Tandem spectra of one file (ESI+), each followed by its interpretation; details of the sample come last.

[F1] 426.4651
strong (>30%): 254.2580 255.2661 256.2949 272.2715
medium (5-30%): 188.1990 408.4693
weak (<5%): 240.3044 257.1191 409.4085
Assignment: The ion is C28H60NO+. A better scan would help confirm this. Some main peaks are unassigned, so the spectrum may be mixed. It comes off at 67.6 min.

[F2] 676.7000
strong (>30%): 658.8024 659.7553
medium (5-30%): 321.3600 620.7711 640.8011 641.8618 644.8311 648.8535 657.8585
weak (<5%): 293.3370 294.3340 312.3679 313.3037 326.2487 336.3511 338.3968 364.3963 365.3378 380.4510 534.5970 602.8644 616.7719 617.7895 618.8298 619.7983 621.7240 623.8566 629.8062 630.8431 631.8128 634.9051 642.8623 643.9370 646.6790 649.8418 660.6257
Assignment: Reads as inorganic or metal-containing ion. It comes off at 68.1 min.

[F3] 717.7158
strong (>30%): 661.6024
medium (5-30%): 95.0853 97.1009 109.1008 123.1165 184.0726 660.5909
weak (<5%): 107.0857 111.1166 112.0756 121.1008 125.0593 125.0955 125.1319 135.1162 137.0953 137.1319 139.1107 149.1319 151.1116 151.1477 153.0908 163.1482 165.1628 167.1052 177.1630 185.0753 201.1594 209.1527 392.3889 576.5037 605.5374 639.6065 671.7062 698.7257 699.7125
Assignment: Low-mass fragments fit 123.1165 C9H15+, 109.1008 C8H13+, 97.1009 C7H13+, 95.0853 C7H11+. Formula: undetermined. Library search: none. It comes off at 68.3 min.

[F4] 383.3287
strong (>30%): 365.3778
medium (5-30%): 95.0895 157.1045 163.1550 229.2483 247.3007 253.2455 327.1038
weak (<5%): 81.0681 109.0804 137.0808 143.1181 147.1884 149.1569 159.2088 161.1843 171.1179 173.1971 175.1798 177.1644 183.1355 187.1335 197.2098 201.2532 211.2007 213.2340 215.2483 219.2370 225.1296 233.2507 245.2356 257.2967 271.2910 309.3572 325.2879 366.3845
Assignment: Ion formula probably C27H43O+. This spectrum alone may not be enough to confirm it. It comes off at 68.5 min.

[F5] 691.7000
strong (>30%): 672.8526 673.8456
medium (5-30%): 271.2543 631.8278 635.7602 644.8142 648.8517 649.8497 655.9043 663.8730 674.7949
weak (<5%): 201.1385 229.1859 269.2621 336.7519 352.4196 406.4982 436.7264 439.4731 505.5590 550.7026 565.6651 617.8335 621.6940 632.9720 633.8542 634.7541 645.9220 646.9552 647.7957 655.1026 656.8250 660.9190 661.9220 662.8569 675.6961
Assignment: Reads as inorganic or metal-containing ion. It comes off at 68.6 min.

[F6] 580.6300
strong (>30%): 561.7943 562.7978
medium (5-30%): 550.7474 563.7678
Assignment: Reads as inorganic or metal-containing ion. It comes off at 69.0 min.

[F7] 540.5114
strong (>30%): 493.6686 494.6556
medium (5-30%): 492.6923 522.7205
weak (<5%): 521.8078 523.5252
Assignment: Reads as inorganic or metal-containing ion. It comes off at 69.8 min.

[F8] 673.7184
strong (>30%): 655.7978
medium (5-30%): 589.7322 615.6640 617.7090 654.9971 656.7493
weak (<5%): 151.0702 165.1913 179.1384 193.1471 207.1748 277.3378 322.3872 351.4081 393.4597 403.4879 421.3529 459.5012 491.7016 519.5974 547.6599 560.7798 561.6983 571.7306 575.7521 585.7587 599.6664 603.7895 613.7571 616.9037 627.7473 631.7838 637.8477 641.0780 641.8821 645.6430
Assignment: Reads as inorganic or metal-containing ion. It comes off at 69.9 min.

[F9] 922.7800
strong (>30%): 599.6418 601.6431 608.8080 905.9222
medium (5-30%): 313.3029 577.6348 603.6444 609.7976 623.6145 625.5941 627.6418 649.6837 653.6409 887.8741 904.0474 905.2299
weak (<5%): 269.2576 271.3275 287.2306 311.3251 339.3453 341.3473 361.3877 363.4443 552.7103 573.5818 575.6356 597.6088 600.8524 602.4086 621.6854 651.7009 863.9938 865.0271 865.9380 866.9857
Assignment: Ion formula probably C59H104NO6+. Some main peaks are unassigned, so the spectrum may be mixed. It comes off at 70.7 min.

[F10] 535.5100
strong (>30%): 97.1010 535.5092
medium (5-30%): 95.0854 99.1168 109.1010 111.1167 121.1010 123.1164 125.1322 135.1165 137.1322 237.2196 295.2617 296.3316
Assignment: Ion formula probably C35H67O3+. It comes off at 72.0 min.
Assigned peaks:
95.0854 C7H11+
97.1010 C7H13+
99.1168 C7H15+
109.1010 C8H13+
111.1167 C8H15+
121.1010 C9H13+
123.1164 C9H15+
125.1322 C9H17+
135.1165 C10H15+
137.1322 C10H17+
237.2196 C16H29O+
295.2617 C19H35O2+
535.5092 C35H67O3+ (precursor)

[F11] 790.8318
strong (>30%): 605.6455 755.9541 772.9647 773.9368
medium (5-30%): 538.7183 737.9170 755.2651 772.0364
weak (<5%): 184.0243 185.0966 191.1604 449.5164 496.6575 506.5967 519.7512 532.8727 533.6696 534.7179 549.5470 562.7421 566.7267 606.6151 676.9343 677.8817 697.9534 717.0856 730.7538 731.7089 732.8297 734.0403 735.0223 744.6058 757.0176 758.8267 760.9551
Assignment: Ion formula probably C53H108NO2+. A better scan would help confirm this. It comes off at 72.3 min.

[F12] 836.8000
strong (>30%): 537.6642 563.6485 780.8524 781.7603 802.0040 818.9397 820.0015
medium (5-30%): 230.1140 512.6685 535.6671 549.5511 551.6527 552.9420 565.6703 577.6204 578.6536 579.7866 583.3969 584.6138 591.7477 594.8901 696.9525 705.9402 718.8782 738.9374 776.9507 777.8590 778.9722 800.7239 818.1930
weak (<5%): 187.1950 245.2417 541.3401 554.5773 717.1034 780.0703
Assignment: Ion formula probably C53H106NO5+. A better scan would help confirm this. It comes off at 72.6 min.

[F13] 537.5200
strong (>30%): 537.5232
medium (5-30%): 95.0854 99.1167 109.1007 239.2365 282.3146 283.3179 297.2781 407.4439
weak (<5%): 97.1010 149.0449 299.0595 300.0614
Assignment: Low-mass fragments fit 109.1007 C8H13+, 99.1167 C7H15+, 97.1010 C7H13+, 95.0854 C7H11+. Formula: undetermined. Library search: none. It comes off at 72.6 min.

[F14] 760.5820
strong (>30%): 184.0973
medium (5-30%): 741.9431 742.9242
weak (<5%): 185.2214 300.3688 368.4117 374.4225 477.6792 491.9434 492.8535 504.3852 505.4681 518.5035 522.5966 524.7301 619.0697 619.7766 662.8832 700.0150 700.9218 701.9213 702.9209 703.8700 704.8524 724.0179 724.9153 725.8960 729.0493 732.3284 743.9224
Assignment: A weak lead: PC 34:1, C42H82NO8P, [M+H]+. It comes off at 73.0 min.
Assigned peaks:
184.0973 C9H14NO3+

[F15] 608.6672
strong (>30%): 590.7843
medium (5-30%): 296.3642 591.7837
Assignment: Ion formula probably C41H86NO+. It comes off at 73.1 min.

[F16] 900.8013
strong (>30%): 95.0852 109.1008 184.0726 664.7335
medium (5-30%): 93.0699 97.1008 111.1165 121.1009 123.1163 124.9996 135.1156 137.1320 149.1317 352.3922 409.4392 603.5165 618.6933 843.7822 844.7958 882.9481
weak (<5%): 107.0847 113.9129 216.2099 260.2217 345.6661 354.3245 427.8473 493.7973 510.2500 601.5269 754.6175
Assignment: Low-mass fragments fit 149.1317 C11H17+, 137.1320 C10H17+, 123.1163 C9H15+, 121.1009 C9H13+, 111.1165 C8H15+, 109.1008 C8H13+, 97.1008 C7H13+, 95.0852 C7H11+, 93.0699 C7H9+. Formula: undetermined. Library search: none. It comes off at 73.1 min.

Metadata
Species: Homo sapiens
Mass spectrometer: LTQ Orbitrap Velos
Sample: material: primary human airway epithelial cells; method: lipidomics LC-MS/MS positive mode, HSS T3 column, LTQ Orbitrap Velos; time: 0 h; treatment: mock infection
Data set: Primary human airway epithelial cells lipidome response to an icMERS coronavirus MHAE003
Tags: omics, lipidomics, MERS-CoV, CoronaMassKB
